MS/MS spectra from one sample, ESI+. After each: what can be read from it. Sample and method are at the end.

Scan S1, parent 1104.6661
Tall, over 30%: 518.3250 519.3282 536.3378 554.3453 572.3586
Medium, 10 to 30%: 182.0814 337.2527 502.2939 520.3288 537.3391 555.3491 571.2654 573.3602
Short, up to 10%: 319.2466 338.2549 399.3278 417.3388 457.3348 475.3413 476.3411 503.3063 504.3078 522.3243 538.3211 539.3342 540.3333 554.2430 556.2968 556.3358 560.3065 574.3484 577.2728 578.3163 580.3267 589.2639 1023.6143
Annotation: Best ion formula, uncertain: C62H94N3O14+. This ion alone may not settle the call. Much of the strong signal is not assigned to this ion. RT 287 s.

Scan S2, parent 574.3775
Tall, over 30%: 104.1070 [C5H14NO+] 515.3101 [C25H49NaO7P+ loss of C3H9N]
Medium, 10 to 30%: 146.9833 [C4H4O4P+] 369.3354 [C23H45O3+] 516.3151
Short, up to 10%: 105.1111 132.0938 167.0247 176.9905 183.1135 184.0804 198.9670 264.2720 269.1980 329.1816 [C15H31NaO4P+] 370.3186 370.3444 371.1496 377.2833 471.2672 491.3105 513.2696 513.3066 515.2128 515.3813 [C27H57NaO5P+ loss of CHNO2] 517.3072
Annotation: A weak lead: LPC 20:0, C28H58NO7P, [M+Na]+. A better scan would help confirm this. (p = 0.57). RT 393 s.

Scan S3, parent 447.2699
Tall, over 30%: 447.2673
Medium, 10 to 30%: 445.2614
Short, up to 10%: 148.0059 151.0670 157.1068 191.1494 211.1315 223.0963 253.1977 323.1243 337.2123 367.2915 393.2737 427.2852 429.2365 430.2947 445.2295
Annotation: Best ion formula, uncertain: C24H40NaO6+. A better scan would help confirm this. RT 268 s.

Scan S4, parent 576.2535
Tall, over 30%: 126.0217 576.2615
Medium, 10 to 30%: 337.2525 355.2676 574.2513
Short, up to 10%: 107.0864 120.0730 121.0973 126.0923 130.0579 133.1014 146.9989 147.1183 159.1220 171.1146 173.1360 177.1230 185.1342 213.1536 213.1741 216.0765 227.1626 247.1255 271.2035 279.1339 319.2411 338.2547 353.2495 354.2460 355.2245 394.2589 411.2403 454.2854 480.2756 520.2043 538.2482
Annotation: Fragments with one fitting formula: 133.1014 C10H13+, 126.0923 C7H12NO+, 107.0864 C8H11+. RT 233 s.

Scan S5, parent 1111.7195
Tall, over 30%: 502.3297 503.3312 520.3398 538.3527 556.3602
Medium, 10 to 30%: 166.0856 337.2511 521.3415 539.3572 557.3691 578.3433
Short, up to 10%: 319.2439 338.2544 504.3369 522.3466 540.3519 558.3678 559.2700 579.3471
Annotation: Ion formula C66H99N2O12+; adduct and structure open. Much of the strong signal is not assigned to this ion. RT 318 s.

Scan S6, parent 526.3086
Tall, over 30%: 184.0690 341.3039 [C21H41O3+]
Medium, 10 to 30%: 104.1040 155.0098 [C3H8O5P+] 173.0185 342.3090 354.3018 [C21H40NO3+]
Short, up to 10%: 95.0845 97.0976 98.9856 106.0531 109.0969 111.1009 124.9962 132.0163 138.0568 185.0739 193.1659 194.9345 247.0883 264.2184 [C13H30NO4+] 267.2622 285.2590 [C21H33+] 338.2506 [C16H36NO6+] 343.3178 [C21H43O3+] 356.3079 421.2572 [C24H37O6+] 524.3194
Annotation: A weak lead: LPS 18:0, C24H48NO9P, [M+H]+. (p = 0.56). RT 391 s.

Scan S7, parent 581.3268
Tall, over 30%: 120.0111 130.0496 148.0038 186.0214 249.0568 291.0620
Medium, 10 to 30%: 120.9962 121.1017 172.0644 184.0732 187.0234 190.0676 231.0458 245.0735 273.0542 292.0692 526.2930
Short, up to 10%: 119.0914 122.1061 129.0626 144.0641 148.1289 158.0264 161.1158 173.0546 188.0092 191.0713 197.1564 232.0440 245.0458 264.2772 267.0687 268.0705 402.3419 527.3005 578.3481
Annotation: Fragments with one fitting formula: 130.0496 C5H8NO3+, 121.1017 C9H13+. RT 355 s.

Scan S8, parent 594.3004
Tall, over 30%: 148.0031 435.2848 540.2759 542.2935 560.3073 578.3124
Medium, 10 to 30%: 319.2383 377.2866 415.2590 434.3041 453.3061 471.3001 502.3034 520.3043 [C27H47NNaO5S+ loss of C2H2O3] 521.3071 522.2747 524.2769 539.3264 540.2193 541.2567 541.2818 543.2989 558.2814 561.2884 576.2643 579.3171
Short, up to 10%: 243.1775 [C14H27OS+] 258.0412 399.3326 417.3312 [C25H46NaO3+] 436.2966 523.2595 575.2473 577.2770 [C29H46NaO8S+ loss of NH3] 591.2563 592.2638
Annotation: C29H49NNaO8S+; most likely C29H49NO8S as [M+Na]+. No structure assigned. Likely class: Steroids and steroid derivatives. A better scan would help confirm this. (p = 0.86). RT 276 s.

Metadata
Source given for the study: animalia
Instrument: maXis
Preparation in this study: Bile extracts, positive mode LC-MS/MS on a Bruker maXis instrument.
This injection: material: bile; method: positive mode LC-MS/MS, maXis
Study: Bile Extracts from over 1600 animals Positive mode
